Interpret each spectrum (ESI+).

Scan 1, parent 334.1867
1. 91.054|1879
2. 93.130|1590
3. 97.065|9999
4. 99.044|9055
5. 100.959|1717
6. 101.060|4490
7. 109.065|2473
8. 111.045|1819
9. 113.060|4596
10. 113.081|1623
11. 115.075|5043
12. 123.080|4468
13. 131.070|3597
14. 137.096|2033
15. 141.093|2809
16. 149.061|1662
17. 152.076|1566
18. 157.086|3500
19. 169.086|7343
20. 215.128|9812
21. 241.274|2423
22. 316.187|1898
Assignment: Tentative composition C15H28NO7+. This spectrum alone may not be enough to confirm it. (p = 0.81). It comes off at 10.4 min.
Peaks:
  215.128 C11H19O4+
  169.086 C9H13O3+
  157.086 C8H13O3+
  149.061 C9H9O2+
  137.096 C9H13O+
  131.070 C6H11O3+
  123.080 C8H11O+
  115.075 C6H11O2+
  113.060 C6H9O2+
  111.045 C6H7O2+
  109.065 C7H9O+
  101.060 C5H9O2+
  99.044 C5H7O2+
  97.065 C6H9O+
  91.054 C7H7+

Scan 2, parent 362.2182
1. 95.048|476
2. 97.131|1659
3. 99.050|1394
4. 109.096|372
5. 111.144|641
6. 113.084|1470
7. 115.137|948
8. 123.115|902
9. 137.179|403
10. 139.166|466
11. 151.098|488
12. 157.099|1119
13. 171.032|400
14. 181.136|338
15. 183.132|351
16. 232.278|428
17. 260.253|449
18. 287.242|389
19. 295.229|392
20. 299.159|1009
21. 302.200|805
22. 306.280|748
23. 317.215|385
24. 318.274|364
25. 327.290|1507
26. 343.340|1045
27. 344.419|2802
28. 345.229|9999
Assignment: Ion formula C17H32NO7+; adduct and structure open. This scan alone may not settle the call. Some main peaks are unassigned, so the spectrum may be mixed. It comes off at 10.4 min.

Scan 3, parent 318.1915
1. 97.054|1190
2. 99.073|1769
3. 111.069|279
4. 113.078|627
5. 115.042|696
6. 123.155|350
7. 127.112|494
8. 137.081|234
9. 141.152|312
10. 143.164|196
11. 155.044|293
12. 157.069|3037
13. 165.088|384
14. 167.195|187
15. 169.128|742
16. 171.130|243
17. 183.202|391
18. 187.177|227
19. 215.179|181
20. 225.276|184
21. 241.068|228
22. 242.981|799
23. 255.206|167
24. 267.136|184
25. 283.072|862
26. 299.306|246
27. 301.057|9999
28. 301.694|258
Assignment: Ion formula C15H28NO6+; adduct and structure open. This scan alone may not settle the call. Some main peaks are unassigned, so the spectrum may be mixed. It comes off at 10.5 min.

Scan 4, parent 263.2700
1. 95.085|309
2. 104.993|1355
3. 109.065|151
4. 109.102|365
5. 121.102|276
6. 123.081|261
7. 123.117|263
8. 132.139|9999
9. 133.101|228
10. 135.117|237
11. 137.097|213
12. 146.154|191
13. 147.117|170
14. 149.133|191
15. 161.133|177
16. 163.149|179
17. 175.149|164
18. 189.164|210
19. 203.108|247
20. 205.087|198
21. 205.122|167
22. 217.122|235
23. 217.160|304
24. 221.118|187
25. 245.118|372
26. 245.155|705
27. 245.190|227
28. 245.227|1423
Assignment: Tentative composition C14H35N2O2+. (p = 0.74). It comes off at 10.5 min.
Peaks:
  132.139 C7H18NO+

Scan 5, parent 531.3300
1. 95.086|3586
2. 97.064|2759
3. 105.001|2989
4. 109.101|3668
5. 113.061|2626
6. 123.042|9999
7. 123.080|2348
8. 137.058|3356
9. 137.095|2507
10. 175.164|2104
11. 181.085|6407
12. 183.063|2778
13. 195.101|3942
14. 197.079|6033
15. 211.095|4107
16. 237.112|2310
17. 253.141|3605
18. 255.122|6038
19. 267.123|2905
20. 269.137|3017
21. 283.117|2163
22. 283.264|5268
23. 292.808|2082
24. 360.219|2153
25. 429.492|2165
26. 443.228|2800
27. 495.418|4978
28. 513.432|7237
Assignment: Tentative composition C29H48NaO7+. (p = 0.56). It comes off at 10.5 min.
Peaks:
  283.264 C18H35O2+
  283.117 C14H19O6+
  269.137 C12H22NaO5+
  267.123 C14H19O5+
  255.122 C13H19O5+
  253.141 C12H22NaO4+
  237.112 C13H17O4+
  211.095 C9H16NaO4+
  197.079 C8H14NaO4+
  183.063 C7H12NaO4+
  181.085 C8H14NaO3+
  137.095 C7H14NaO+
  137.058 C6H10NaO2+
  123.080 C8H11O+
  123.042 C5H8NaO2+
  109.101 C8H13+
  97.064 C6H9O+
  95.086 C7H11+

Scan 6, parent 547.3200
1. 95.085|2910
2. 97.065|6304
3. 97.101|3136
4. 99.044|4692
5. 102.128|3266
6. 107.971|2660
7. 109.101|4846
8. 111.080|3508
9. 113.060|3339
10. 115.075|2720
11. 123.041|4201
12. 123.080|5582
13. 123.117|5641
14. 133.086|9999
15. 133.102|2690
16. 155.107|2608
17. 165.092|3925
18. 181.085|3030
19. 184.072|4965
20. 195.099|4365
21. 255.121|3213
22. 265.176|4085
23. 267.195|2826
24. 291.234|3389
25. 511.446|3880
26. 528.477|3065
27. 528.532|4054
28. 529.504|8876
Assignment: By mass alone: 165.092 C10H13O2+, 155.107 C9H15O2+, 133.086 C6H13O3+, 123.117 C9H15+, 113.060 C6H9O2+, 109.101 C8H13+, 102.128 C6H16N+, 97.101 C7H13+, 97.065 C6H9O+, 95.085 C7H11+. Formula: undetermined. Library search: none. It comes off at 10.5 min.

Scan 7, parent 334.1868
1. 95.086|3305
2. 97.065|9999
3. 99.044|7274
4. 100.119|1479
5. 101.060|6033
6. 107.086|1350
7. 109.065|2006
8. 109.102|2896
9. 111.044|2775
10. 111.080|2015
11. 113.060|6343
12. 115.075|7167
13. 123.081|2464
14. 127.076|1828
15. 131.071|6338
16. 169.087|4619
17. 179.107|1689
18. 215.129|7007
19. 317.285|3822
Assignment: Tentative composition C15H28NO7+. This spectrum alone may not be enough to confirm it. (p = 0.80). It comes off at 10.6 min.
Peaks:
  215.129 C11H19O4+
  179.107 C11H15O2+
  169.087 C9H13O3+
  131.071 C6H11O3+
  127.076 C7H11O2+
  123.081 C8H11O+
  115.075 C6H11O2+
  113.060 C6H9O2+
  111.080 C7H11O+
  111.044 C6H7O2+
  109.102 C8H13+
  109.065 C7H9O+
  107.086 C8H11+
  101.060 C5H9O2+
  99.044 C5H7O2+
  97.065 C6H9O+
  95.086 C7H11+

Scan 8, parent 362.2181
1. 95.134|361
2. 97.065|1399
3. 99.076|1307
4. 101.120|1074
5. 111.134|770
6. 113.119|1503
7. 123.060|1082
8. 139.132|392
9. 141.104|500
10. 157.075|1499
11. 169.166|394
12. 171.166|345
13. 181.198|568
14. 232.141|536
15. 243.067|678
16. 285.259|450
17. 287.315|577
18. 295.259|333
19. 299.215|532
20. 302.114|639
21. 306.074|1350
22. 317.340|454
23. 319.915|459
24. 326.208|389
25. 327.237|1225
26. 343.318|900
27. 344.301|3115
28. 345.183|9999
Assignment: Ion formula C17H32NO7+; adduct and structure open. This scan alone may not settle the call. Some main peaks are unassigned, so the spectrum may be mixed. It comes off at 10.6 min.

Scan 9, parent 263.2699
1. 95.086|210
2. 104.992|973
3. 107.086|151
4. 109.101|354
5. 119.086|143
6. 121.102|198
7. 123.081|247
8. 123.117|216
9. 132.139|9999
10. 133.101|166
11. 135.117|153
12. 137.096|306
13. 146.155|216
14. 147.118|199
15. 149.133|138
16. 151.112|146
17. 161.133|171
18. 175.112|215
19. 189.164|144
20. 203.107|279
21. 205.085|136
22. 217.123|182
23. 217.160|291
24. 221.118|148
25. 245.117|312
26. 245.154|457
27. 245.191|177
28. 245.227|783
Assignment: Tentative composition C14H35N2O2+. (p = 0.74). It comes off at 10.6 min.
Peaks:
  132.139 C7H18NO+

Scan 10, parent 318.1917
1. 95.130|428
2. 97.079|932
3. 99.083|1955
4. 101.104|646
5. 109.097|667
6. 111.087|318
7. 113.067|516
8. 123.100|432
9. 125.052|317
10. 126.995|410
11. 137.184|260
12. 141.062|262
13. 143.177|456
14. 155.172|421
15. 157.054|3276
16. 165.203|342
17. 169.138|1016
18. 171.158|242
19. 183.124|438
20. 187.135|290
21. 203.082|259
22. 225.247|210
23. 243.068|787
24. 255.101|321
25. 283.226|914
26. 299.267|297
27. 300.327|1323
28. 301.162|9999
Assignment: Ion formula C15H28NO6+; adduct and structure open. This scan alone may not settle the call. It comes off at 10.7 min.

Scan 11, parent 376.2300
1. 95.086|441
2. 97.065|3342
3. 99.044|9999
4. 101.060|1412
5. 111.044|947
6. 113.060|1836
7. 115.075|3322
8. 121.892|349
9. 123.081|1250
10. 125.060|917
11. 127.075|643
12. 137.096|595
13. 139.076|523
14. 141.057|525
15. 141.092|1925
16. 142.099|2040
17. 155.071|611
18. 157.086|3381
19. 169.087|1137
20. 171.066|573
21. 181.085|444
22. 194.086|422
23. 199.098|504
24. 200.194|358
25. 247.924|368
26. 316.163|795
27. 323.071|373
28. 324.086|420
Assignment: Tentative formulas, best first: C16H35NNaO7+ 0.78. If right, neutral C16H35NO7, [M+Na]+. Under C16H35NNaO7+: fragment formulas: 181.085 C10H13O3+, 171.066 C8H11O4+, 169.087 C9H13O3+, 157.086 C8H13O3+, 155.071 C8H11O3+, 141.092 C8H13O2+, 139.076 C8H11O2+, 137.096 C9H13O+, 127.075 C7H11O2+, 125.060 C7H9O2+, 123.081 C8H11O+, 115.075 C6H11O2+, 113.060 C6H9O2+, 111.044 C6H7O2+, 101.060 C5H9O2+, 99.044 C5H7O2+, 97.065 C6H9O+, 95.086 C7H11+. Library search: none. It comes off at 10.7 min.

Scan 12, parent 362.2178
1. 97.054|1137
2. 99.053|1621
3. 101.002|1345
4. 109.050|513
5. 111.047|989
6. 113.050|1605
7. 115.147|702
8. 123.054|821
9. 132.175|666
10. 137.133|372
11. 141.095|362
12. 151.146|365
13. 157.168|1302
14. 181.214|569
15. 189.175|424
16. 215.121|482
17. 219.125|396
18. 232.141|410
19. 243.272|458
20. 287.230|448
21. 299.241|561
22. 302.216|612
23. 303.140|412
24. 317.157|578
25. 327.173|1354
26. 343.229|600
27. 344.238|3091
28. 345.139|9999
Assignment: Ion formula C17H32NO7+; adduct and structure open. This scan alone may not settle the call. Some main peaks are unassigned, so the spectrum may be mixed. It comes off at 10.8 min.

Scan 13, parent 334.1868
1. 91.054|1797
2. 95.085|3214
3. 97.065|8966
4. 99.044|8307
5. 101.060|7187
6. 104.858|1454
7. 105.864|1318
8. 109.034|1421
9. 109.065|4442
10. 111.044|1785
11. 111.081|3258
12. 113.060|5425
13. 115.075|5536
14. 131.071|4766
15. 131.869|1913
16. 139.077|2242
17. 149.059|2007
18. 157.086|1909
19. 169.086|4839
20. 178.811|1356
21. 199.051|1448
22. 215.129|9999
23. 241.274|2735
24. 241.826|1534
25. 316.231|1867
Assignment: Tentative composition C15H28NO7+. This spectrum alone may not be enough to confirm it. (p = 0.80). It comes off at 10.8 min.
Peaks:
  215.129 C11H19O4+
  169.086 C9H13O3+
  157.086 C8H13O3+
  131.071 C6H11O3+
  115.075 C6H11O2+
  113.060 C6H9O2+
  111.081 C7H11O+
  111.044 C6H7O2+
  109.065 C7H9O+
  101.060 C5H9O2+
  99.044 C5H7O2+
  97.065 C6H9O+
  95.085 C7H11+
  91.054 C7H7+

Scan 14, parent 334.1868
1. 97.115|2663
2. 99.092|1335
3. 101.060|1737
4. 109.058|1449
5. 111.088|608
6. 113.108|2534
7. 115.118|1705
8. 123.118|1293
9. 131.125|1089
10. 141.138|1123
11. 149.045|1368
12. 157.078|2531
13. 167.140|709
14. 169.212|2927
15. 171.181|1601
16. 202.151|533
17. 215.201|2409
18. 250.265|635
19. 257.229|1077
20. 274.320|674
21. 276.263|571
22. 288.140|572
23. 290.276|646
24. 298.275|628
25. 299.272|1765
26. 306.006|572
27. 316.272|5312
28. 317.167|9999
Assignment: By mass alone: 113.108 C6H13N2+, 101.060 C5H9O2+, 99.092 C5H11N2+. Formula: undetermined. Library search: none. It comes off at 10.8 min.

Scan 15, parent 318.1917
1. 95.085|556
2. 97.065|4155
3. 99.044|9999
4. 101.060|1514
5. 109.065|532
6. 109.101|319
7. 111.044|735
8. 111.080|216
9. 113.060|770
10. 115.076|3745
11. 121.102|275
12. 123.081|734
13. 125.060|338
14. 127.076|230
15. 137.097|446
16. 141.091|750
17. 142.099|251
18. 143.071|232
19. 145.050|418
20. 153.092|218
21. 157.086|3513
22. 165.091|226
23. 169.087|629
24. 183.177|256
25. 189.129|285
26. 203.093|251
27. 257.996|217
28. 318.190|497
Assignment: C15H28NO6+; most likely C15H24O6 as [M+NH4]+. No structure assigned. (p = 0.87). It comes off at 10.8 min.
Possible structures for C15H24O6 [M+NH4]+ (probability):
  CC=COC1C(C2COC(C)(C)O2)OC2OC(C)(C)OC21 (0.11)
  none of these (0.89)
Peaks:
  318.190 C15H28NO6+ precursor
  169.087 C9H13O3+
  157.086 C8H13O3+
  145.050 C6H9O4+
  141.091 C8H13O2+
  137.097 C9H13O+
  123.081 C8H11O+
  115.076 C6H11O2+
  113.060 C6H9O2+
  111.044 C6H7O2+
  109.065 C7H9O+
  101.060 C5H9O2+
  99.044 C5H7O2+
  97.065 C6H9O+
  95.085 C7H11+

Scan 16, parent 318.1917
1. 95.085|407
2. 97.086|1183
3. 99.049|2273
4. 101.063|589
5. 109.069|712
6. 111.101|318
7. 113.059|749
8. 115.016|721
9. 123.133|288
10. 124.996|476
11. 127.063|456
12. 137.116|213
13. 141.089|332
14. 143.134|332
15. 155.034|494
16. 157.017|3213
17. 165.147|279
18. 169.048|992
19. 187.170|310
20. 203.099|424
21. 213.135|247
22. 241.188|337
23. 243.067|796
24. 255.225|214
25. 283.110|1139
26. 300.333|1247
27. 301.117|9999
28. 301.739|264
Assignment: Ion formula C15H28NO6+; adduct and structure open. This scan alone may not settle the call. Some main peaks are unassigned, so the spectrum may be mixed. It comes off at 10.8 min.

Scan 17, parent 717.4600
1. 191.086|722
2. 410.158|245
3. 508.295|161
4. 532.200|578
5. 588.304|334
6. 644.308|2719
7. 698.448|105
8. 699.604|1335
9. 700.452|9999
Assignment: Tentative composition C42H61N4O6+. This scan alone may not settle the call. It comes off at 10.9 min.

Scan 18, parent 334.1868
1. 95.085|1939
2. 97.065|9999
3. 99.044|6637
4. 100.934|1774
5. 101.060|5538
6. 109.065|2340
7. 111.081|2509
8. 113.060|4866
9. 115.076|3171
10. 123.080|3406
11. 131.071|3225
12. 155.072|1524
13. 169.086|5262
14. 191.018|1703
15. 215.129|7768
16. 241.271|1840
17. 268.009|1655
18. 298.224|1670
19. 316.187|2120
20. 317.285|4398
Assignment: Tentative composition C15H28NO7+. This spectrum alone may not be enough to confirm it. (p = 0.81). It comes off at 10.9 min.
Peaks:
  215.129 C11H19O4+
  169.086 C9H13O3+
  131.071 C6H11O3+
  123.080 C8H11O+
  115.076 C6H11O2+
  113.060 C6H9O2+
  111.081 C7H11O+
  109.065 C7H9O+
  101.060 C5H9O2+
  99.044 C5H7O2+
  97.065 C6H9O+
  95.085 C7H11+

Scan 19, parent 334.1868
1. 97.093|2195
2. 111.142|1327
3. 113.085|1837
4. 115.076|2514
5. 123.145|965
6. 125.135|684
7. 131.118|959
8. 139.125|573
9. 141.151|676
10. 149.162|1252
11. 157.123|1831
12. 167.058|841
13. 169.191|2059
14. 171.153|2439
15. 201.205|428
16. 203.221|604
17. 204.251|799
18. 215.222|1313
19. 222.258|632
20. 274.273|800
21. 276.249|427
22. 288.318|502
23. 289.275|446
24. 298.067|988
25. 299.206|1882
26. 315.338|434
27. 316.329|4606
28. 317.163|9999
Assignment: By mass alone: 157.123 C9H17O2+, 131.118 C6H15N2O+, 115.076 C6H11O2+. Formula: undetermined. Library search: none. It comes off at 10.9 min.

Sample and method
Sample origin: Homo sapiens
Acquired on: LTQ Velos ETD
Sample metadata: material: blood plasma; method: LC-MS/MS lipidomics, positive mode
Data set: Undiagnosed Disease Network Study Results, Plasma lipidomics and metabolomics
